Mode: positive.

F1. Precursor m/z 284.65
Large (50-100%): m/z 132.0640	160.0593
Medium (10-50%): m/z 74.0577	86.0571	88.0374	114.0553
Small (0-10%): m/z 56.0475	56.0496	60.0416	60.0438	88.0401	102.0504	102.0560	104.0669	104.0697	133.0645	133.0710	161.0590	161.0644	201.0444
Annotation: By mass alone: 56.0496 C3H6N+. It comes off at 2.3 min.

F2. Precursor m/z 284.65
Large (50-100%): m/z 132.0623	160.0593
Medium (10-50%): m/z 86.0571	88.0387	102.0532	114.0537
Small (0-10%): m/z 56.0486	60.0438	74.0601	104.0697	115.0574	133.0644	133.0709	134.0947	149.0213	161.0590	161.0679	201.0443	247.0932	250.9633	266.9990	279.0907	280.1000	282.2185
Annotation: By mass alone: 74.0601 C3H8NO+. It comes off at 2.3 min.

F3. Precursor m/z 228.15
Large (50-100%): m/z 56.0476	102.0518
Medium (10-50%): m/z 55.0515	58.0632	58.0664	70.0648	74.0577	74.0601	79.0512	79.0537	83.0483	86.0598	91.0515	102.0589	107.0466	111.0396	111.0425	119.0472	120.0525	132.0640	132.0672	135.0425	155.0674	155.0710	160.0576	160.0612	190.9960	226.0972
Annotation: By mass alone: 70.0648 C4H8N+. It comes off at 2.3 min.

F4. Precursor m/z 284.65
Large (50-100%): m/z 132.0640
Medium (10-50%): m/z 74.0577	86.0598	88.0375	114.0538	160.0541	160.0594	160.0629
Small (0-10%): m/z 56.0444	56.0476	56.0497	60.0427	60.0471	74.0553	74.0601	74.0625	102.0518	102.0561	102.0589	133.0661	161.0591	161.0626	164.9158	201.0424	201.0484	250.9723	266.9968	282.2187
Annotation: By mass alone: 74.0601 C3H8NO+. It comes off at 2.3 min.

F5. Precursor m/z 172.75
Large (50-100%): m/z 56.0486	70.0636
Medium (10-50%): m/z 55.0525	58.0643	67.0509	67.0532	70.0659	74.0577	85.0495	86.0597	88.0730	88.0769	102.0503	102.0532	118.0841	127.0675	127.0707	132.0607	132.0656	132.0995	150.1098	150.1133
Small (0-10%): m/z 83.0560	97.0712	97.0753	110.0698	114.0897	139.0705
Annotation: Unassigned. It comes off at 2.3 min.

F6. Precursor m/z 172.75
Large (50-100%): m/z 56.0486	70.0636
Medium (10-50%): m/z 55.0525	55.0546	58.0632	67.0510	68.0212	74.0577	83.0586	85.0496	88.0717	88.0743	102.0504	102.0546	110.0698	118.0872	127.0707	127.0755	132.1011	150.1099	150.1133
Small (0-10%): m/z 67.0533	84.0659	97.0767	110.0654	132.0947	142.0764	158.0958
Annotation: No confident match or formula. It comes off at 2.3 min.

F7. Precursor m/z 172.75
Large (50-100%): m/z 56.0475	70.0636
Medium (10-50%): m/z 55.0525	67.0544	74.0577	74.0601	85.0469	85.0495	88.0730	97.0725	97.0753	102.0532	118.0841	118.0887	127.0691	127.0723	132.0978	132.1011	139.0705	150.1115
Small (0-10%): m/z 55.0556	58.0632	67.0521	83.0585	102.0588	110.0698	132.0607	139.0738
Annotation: No confident match or formula. It comes off at 2.3 min.

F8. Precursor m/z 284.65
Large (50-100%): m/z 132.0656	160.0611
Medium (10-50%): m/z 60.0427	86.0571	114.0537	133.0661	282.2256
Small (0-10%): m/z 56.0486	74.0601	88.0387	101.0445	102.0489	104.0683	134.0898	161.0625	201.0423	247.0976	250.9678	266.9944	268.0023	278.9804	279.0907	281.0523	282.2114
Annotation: By mass alone: 74.0601 C3H8NO+. It comes off at 2.3 min.

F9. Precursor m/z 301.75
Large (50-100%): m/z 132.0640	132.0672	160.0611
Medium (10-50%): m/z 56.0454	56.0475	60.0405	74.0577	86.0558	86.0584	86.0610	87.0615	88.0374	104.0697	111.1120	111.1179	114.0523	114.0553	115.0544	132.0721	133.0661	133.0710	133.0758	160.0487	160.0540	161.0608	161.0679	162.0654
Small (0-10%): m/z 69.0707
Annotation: Unknown. It comes off at 2.3 min.

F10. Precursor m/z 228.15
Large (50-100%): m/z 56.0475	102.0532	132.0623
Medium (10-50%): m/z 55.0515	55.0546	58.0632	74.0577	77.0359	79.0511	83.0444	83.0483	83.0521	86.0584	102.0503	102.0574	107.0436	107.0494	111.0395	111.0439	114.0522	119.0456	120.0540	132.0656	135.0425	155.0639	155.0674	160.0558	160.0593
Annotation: By mass alone: 55.0546 C4H7+. It comes off at 2.3 min.

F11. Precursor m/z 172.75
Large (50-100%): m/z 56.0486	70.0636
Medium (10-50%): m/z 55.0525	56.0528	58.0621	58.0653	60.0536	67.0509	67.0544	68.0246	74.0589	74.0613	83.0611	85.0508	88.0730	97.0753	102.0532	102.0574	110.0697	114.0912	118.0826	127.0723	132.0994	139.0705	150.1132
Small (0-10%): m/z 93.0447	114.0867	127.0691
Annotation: No confident match or formula. It comes off at 2.3 min.

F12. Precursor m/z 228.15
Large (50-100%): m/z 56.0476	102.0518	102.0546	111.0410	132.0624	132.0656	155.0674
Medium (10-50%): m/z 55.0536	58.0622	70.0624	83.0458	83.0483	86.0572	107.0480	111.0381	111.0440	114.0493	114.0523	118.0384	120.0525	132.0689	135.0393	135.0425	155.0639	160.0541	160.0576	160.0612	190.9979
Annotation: Not annotated. It comes off at 2.3 min.

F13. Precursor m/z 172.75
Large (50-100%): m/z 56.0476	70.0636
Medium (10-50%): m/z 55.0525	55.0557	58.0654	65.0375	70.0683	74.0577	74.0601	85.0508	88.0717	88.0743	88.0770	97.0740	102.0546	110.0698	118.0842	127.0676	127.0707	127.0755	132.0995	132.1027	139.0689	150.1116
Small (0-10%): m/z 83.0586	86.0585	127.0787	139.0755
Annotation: Unknown. It comes off at 2.3 min.

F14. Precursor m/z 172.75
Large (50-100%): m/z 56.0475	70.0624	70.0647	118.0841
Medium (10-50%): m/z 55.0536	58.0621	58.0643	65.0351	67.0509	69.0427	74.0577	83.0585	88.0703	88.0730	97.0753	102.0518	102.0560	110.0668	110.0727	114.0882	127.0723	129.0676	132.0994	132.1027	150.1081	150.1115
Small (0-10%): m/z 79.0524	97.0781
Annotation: Not annotated. It comes off at 2.3 min.

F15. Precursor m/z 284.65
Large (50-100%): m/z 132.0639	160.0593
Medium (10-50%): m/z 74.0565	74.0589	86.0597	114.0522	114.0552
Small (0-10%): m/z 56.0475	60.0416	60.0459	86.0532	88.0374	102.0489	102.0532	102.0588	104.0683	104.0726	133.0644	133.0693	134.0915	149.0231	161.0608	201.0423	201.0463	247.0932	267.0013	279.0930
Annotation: Not annotated. It comes off at 2.3 min.

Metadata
Study organism: Water
Study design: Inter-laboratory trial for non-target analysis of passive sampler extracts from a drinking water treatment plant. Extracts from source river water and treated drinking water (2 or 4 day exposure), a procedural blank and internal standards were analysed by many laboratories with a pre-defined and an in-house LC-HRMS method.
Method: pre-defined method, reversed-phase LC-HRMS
Material: river water passive sampler extract
